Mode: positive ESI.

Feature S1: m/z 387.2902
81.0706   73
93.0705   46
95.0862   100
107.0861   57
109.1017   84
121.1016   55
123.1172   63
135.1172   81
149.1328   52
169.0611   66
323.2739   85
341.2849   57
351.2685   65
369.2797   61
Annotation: Fragments with one fitting formula: 169.0611 C7H9N2O3+, 149.1328 C11H17+, 135.1172 C10H15+, 123.1172 C9H15+, 121.1016 C9H13+, 109.1017 C8H13+, 107.0861 C8H11+, 95.0862 C7H11+, 93.0705 C7H9+. Observed at 54.7 min.

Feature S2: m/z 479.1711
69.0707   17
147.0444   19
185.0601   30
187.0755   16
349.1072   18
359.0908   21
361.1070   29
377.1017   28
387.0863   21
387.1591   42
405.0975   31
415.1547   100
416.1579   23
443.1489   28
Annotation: No annotation. Observed at 54.8 min.

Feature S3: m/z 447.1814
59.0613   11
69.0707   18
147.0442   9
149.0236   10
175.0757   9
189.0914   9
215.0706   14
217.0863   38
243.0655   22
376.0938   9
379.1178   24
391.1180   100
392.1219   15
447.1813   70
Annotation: No confident match or formula. Observed at 54.9 min.

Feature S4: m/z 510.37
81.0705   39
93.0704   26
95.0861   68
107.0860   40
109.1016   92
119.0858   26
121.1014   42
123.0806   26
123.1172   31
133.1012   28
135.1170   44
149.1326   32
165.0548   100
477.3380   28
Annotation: Fragments with one fitting formula: 149.1326 C11H17+, 135.1170 C10H15+, 133.1012 C10H13+, 123.1172 C9H15+, 123.0806 C8H11O+, 121.1014 C9H13+, 119.0858 C9H11+, 109.1016 C8H13+, 107.0860 C8H11+, 95.0861 C7H11+, 93.0704 C7H9+, 81.0705 C6H9+. Observed at 55.4 min.

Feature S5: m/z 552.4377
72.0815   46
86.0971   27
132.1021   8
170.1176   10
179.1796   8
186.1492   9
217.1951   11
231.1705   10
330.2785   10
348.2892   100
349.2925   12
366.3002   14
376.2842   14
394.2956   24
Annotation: Fragments with one fitting formula: 170.1176 C9H16NO2+, 132.1021 C6H14NO2+, 86.0971 C5H12N+. Observed at 55.7 min.

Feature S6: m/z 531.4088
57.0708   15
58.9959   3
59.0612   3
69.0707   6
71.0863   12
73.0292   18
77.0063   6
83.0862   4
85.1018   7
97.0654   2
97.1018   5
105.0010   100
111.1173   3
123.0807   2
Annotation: Fragments with one fitting formula: 97.1018 C7H13+, 85.1018 C6H13+. Observed at 55.8 min.

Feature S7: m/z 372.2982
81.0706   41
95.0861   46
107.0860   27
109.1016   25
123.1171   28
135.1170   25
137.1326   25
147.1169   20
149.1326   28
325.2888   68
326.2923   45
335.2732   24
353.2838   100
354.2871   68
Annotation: Fragments with one fitting formula: 149.1326 C11H17+, 147.1169 C11H15+, 137.1326 C10H17+, 135.1170 C10H15+, 123.1171 C9H15+, 109.1016 C8H13+, 107.0860 C8H11+, 95.0861 C7H11+. Observed at 55.8 min.

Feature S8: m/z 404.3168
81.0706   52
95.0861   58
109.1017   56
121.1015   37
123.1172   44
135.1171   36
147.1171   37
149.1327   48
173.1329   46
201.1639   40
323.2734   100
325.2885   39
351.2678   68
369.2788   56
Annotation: Fragments with one fitting formula: 173.1329 C13H17+, 149.1327 C11H17+, 147.1171 C11H15+, 135.1171 C10H15+, 123.1172 C9H15+, 121.1015 C9H13+, 109.1017 C8H13+, 95.0861 C7H11+. Observed at 55.8 min.

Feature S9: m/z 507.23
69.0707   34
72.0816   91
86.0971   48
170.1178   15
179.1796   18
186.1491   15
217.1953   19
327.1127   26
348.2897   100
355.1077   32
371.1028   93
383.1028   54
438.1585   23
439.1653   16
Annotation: Fragments with one fitting formula: 170.1178 C9H16NO2+. Observed at 55.9 min.

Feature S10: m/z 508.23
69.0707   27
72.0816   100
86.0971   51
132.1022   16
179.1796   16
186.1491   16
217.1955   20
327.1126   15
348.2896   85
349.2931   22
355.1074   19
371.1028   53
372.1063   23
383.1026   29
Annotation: Fragments with one fitting formula: 132.1022 C6H14NO2+. Observed at 55.9 min.

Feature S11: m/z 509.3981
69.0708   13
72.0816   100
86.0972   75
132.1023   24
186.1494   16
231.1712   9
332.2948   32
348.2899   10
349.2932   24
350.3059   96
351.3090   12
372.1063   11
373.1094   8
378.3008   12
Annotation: Fragments with one fitting formula: 132.1023 C6H14NO2+. Observed at 55.9 min.

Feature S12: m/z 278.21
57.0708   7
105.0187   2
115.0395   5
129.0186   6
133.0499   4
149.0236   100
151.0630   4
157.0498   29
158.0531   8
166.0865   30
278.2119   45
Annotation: Fragments with one fitting formula: 166.0865 C9H12NO2+. Observed at 56.0 min.

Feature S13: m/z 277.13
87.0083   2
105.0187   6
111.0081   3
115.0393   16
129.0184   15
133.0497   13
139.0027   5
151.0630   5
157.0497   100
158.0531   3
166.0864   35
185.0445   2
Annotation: Fragments with one fitting formula: 157.0497 C7H9O4+, 133.0497 C5H9O4+, 129.0184 C5H5O4+, 115.0393 C5H7O3+, 105.0187 C3H5O4+. Observed at 56.3 min.

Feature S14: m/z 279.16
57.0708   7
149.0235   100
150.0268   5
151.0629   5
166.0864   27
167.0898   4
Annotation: Not annotated. Observed at 56.4 min.

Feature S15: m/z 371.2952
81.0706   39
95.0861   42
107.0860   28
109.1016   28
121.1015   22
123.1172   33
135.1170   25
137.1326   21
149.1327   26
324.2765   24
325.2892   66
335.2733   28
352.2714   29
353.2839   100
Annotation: Fragments with one fitting formula: 149.1327 C11H17+, 137.1326 C10H17+, 135.1170 C10H15+, 123.1172 C9H15+, 121.1015 C9H13+, 109.1016 C8H13+, 107.0860 C8H11+, 95.0861 C7H11+. Observed at 56.5 min.

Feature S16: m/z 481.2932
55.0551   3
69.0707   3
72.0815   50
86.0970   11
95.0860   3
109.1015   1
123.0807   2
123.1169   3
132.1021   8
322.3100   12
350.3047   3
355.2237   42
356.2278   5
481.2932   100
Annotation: Fragments with one fitting formula: 132.1021 C6H14NO2+, 123.1169 C9H15+, 95.0860 C7H11+, 86.0970 C5H12N+. Observed at 56.5 min.

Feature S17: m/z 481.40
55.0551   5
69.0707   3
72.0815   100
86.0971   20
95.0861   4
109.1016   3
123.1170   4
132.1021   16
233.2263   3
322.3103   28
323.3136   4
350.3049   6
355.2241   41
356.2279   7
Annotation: Fragments with one fitting formula: 132.1021 C6H14NO2+, 86.0971 C5H12N+. Observed at 56.6 min.

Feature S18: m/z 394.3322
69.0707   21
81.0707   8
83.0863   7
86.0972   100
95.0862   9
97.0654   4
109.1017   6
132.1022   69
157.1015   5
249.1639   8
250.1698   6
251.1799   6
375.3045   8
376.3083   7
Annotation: Fragments with one fitting formula: 132.1022 C6H14NO2+, 109.1017 C8H13+. Observed at 57.1 min.

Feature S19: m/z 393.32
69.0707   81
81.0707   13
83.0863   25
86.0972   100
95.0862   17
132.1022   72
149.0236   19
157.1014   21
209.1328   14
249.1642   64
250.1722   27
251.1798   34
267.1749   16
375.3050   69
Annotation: Fragments with one fitting formula: 157.1014 C12H13+, 132.1022 C6H14NO2+, 95.0862 C7H11+. Observed at 57.2 min.

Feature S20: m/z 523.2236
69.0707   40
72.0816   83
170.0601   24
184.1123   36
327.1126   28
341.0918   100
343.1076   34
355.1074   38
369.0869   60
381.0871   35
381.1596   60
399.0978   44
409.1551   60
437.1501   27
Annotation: No annotation. Observed at 57.3 min.

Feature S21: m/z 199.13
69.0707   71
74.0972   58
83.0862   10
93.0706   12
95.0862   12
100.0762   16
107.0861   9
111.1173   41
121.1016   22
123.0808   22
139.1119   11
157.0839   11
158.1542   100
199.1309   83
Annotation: Fragments with one fitting formula: 123.0808 C8H11O+. Observed at 57.5 min.

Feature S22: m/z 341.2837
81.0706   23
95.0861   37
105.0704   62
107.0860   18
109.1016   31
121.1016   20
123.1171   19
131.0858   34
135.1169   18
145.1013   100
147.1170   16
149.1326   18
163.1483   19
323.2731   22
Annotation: Fragments with one fitting formula: 163.1483 C12H19+, 149.1326 C11H17+, 147.1170 C11H15+, 145.1013 C11H13+, 135.1169 C10H15+, 131.0858 C10H11+, 123.1171 C9H15+, 121.1016 C9H13+, 109.1016 C8H13+, 107.0860 C8H11+, 105.0704 C8H9+, 95.0861 C7H11+. Observed at 57.6 min.

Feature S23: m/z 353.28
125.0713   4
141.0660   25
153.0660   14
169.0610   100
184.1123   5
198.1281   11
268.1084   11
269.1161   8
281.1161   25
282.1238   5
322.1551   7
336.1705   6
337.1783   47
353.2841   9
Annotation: Fragments with one fitting formula: 169.0610 C7H9N2O3+, 153.0660 C7H9N2O2+, 141.0660 C6H9N2O2+. Observed at 57.7 min.

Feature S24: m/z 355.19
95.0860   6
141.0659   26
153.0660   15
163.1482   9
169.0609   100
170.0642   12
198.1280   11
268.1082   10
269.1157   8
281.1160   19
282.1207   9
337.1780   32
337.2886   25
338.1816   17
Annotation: Fragments with one fitting formula: 163.1482 C12H19+, 153.0660 C7H9N2O2+, 141.0659 C6H9N2O2+, 95.0860 C7H11+. Observed at 57.7 min.

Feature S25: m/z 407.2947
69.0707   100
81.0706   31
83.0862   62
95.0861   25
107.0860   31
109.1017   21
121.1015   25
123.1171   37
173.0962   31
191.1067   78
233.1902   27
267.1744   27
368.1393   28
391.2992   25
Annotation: Fragments with one fitting formula: 123.1171 C9H15+, 121.1015 C9H13+, 109.1017 C8H13+, 107.0860 C8H11+, 95.0861 C7H11+. Observed at 57.8 min.

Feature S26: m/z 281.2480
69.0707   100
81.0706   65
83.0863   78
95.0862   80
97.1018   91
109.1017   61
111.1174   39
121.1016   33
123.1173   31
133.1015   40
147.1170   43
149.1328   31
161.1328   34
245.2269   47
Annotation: Fragments with one fitting formula: 149.1328 C11H17+, 123.1173 C9H15+, 121.1016 C9H13+, 111.1174 C8H15+, 109.1017 C8H13+, 97.1018 C7H13+, 95.0862 C7H11+. Observed at 57.8 min.

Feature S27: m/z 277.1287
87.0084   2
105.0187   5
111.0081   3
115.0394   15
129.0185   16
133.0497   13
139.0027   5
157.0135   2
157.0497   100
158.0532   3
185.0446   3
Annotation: Fragments with one fitting formula: 157.0497 C7H9O4+, 133.0497 C5H9O4+, 129.0185 C5H5O4+, 115.0394 C5H7O3+, 105.0187 C3H5O4+. Observed at 58.3 min.

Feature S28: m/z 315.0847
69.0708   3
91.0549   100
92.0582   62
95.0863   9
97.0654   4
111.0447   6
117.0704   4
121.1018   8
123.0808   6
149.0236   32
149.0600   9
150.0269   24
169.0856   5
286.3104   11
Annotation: Fragments with one fitting formula: 123.0808 C8H11O+, 121.1018 C9H13+, 111.0447 C6H7O2+, 91.0549 C7H7+. Observed at 58.5 min.

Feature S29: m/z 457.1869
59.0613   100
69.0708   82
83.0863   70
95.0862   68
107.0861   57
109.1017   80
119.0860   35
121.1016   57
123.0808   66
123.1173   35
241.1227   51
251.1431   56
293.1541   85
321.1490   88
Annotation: Fragments with one fitting formula: 123.1173 C9H15+, 123.0808 C8H11O+, 121.1016 C9H13+, 119.0860 C9H11+, 109.1017 C8H13+, 107.0861 C8H11+, 95.0862 C7H11+. Observed at 58.5 min.

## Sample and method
Organism or sample type: Aspergillus terreus
MS platform: Q Exactive
Data set: FAC-MS A terreus
MassIVE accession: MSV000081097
